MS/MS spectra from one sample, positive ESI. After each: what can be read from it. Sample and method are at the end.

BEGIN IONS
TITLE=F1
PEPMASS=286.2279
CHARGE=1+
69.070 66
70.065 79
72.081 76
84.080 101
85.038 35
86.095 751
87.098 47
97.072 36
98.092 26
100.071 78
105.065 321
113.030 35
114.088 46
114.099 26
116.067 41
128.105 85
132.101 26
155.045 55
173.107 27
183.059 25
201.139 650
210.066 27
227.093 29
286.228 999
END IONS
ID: Low-mass fragments fit 72.081 C4H10N+, 70.065 C4H8N+, 69.070 C5H9+. Elutes at 8.1 min.

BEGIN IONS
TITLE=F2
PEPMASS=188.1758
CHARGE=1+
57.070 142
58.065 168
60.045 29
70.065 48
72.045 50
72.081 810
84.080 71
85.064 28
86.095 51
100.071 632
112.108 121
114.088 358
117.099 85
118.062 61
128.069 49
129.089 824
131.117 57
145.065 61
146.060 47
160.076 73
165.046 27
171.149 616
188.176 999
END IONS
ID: [M+H]+ of C9H21N3O; best candidate, uncertain: N8-Acetylspermidine, CC(=O)NCCCCNCCCN. Elutes at 8.1 min.

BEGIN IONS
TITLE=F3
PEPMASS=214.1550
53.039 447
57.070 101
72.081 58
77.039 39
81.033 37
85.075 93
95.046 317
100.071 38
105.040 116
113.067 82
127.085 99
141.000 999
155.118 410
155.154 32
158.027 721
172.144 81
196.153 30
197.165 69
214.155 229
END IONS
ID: Composition C10H20N3O2+; not identified further. A better scan would help confirm this. Some main peaks are unassigned, so the spectrum may be mixed. Elutes at 8.1 min.

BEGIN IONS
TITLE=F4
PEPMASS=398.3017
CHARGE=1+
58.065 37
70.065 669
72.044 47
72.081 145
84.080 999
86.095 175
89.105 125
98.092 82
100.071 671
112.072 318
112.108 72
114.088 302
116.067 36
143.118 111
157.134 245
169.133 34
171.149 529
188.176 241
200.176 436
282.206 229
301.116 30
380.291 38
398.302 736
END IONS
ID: Low-mass fragments fit 72.081 C4H10N+, 70.065 C4H8N+. Elutes at 8.1 min.

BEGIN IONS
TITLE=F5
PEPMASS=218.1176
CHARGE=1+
72.081 31 C4H10N+
84.080 30 C5H10N+
86.095 25 C5H12N+
144.081 85 C10H10N+ (C3H6O2 lost)
145.084 309
173.071 36
186.091 69 C12H12NO+ (CH4O lost)
200.107 18
201.066 18
202.086 573 C12H12NO2+ (CH4 lost)
203.094 49
218.117 999 precursor
END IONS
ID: Ion C13H16NO2+, likely [M+H]+ of C13H15NO2; structure open. Elutes at 8.1 min.
Ranked candidates for C13H15NO2 [M+H]+: 1-ethenyl-6,7-dimethoxy-3,4-dihydroisoquinoline, C=CC1=NCCc2cc(OC)c(OC)cc21 19%; 6,8-Dimethoxy-1,3-dimethylisoquinoline, COc1cc(OC)c2c(C)nc(C)cc2c1 4%; other 77%

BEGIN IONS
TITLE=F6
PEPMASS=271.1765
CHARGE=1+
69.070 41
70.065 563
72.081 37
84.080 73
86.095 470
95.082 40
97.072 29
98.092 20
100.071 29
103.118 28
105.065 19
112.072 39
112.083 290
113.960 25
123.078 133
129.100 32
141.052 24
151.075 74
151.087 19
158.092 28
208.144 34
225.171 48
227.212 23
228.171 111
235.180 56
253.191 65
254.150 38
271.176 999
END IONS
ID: Losses from the precursor: HNCO to 228.171. Low-mass fragments fit 72.081 C4H10N+, 70.065 C4H8N+, 69.070 C5H9+. Elutes at 8.1 min.

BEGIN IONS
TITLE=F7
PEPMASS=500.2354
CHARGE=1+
55.055 56 C4H7+
70.065 123 C4H8N+
72.081 999 C4H10N+
74.060 168 C3H8NO+
86.095 34
116.067 259
143.045 61 C5H7N2O3+
185.056 325 C7H9N2O4+
215.139 48 C10H19N2O3+
240.098 83 C10H14N3O4+
258.108 44 C10H16N3O5+
268.093 387
286.103 275 C13H18O7+•
339.166 106 C17H25NO6+•
367.161 198 C18H25NO7+•
END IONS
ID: Tentative composition C21H34N5O9+. Elutes at 8.1 min.

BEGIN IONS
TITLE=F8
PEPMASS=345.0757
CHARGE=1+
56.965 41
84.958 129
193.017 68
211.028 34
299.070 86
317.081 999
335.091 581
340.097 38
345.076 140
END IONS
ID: Tentative composition C21H13O5+. Elutes at 8.1 min.

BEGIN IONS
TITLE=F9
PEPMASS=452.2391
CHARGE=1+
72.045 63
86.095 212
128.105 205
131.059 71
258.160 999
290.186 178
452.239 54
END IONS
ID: Losses from the precursor: C6H10O5 to 290.186. Low-mass fragments fit 131.059 C8H7N2+, 72.045 C3H6NO+. Elutes at 8.1 min.

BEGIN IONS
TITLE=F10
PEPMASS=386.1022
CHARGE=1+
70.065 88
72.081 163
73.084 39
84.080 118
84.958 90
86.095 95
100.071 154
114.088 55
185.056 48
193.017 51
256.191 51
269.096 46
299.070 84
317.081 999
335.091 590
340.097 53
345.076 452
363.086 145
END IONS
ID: Tentative composition C23H16NO5+. Another ion of the same compound would help confirm this. Elutes at 8.1 min.

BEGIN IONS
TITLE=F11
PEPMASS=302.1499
70.065 855 C4H8N+
72.081 149 C4H10N+
84.080 239 C5H10N+
85.027 159 C4H5O2+
86.095 375 C5H12N+
97.024 79
98.056 288
98.092 85
100.071 221
102.086 155
107.044 200 C2H7N2O3+
112.072 280
113.067 68
114.088 170
119.047 76
130.064 355 C9H8N+
131.068 369
136.076 729 C8H10NO+
142.050 92 C6H8NO3+
155.081 98 C7H11N2O2+
170.060 61 C11H8NO+
171.063 92
180.041 123
201.138 60 C13H17N2+
261.123 999 C14H17N2O3+ (C2H3N lost)
279.109 361
285.106 305
302.149 184 precursor
END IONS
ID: Tentative composition C16H20N3O3+. Elutes at 8.1 min.

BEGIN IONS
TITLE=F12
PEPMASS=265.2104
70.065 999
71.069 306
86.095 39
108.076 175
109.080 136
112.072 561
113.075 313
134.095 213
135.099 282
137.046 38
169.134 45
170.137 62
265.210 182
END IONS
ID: Tentative composition C15H26N3O+. The selected precursor is its M+1 isotope peak. Elutes at 8.2 min.

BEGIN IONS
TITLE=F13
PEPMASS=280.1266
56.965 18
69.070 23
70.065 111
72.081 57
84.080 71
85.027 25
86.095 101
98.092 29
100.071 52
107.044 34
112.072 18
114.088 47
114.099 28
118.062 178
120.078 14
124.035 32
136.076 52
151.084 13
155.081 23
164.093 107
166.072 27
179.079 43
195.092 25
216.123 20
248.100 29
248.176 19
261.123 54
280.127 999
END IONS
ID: Losses from the precursor: CH4O to 248.100. Low-mass fragments fit 155.081 C7H11N2O2+, 72.081 C4H10N+, 70.065 C4H8N+, 69.070 C5H9+. Elutes at 8.2 min.

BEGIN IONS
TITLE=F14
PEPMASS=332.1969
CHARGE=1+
62.060 19 C2H8NO+
69.070 19 C5H9+
70.065 41 C4H8N+
72.044 18
72.081 71 C4H10N+
74.060 22 C3H8NO+
84.080 44 C5H10N+
86.095 53 C5H12N+
98.080 14
100.071 43
107.045 19 C2H7N2O3+
114.088 88
130.122 463 C7H16NO+
170.079 18
187.087 28 C11H11N2O+
188.090 32
215.139 18
219.113 341 C12H15N2O2+
332.197 999 precursor
END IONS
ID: Tentative composition C18H26N3O3+. Elutes at 8.2 min.

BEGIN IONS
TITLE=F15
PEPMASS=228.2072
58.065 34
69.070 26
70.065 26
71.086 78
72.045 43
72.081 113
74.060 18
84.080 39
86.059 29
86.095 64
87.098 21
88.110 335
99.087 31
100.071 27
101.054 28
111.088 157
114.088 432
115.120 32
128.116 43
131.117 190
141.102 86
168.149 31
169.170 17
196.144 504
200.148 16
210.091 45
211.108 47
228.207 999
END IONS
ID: Low-mass fragments fit 131.117 C6H15N2O+, 72.081 C4H10N+, 72.045 C3H6NO+, 71.086 C5H11+, 70.065 C4H8N+, 69.070 C5H9+. Elutes at 8.2 min.

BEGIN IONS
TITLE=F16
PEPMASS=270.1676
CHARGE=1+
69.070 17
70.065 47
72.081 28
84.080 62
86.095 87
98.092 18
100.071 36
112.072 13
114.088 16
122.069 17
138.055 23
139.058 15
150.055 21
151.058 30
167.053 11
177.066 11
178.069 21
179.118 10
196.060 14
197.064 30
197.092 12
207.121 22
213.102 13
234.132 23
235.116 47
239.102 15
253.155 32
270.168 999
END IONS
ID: Tentative composition C12H25NNaO4+. Another ion of the same compound would help confirm this. Elutes at 8.2 min.

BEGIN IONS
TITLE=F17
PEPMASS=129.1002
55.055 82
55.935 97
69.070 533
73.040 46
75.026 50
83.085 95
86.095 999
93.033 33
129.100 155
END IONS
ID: Losses from the precursor: HNCO to 86.095. Low-mass fragments fit 83.085 C6H11+. Elutes at 8.3 min.

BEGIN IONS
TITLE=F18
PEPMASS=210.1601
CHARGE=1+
53.039 36
69.070 118 C5H9+
70.065 33
84.080 258 C5H10N+
86.095 315 C5H12N+
109.072 324
125.069 189
137.071 745 C7H9N2O+ (C4H11N lost)
141.001 42
150.055 37
168.066 32
178.134 35
193.134 999 C11H17N2O+ (NH3 lost)
210.160 972 precursor
END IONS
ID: Tentative composition C11H20N3O+. Another ion of the same compound would help confirm this. Elutes at 8.3 min.

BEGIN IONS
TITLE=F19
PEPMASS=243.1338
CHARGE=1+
69.070 136 C5H9+
84.043 720 C4H6NO+
86.095 999 C5H12N+
129.064 351
169.134 48 C9H17N2O+ (C2H2O3 lost)
197.128 887 C10H17N2O2+ (CH2O2 lost)
225.102 139
225.123 285 C11H17N2O3+ (H2O lost)
243.133 52 precursor
END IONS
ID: Tentative composition C11H19N2O4+. The call may need more than this one scan. Elutes at 8.3 min.

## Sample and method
Organism: Caenorhabditis elegans
Acquired on: Q Exactive HF
Study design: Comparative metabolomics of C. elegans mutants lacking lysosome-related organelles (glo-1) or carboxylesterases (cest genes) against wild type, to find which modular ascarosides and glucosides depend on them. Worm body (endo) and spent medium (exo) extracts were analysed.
Material: spent medium (exo-metabolome)
Method: positive ion mode
Genotype: cest-33 mutant
Data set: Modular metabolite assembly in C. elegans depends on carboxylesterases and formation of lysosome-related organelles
Keywords: metabolomics, C. elegans, carboxylesterase, biosynthesis, Lysosome related organelles, Gut granules
MassIVE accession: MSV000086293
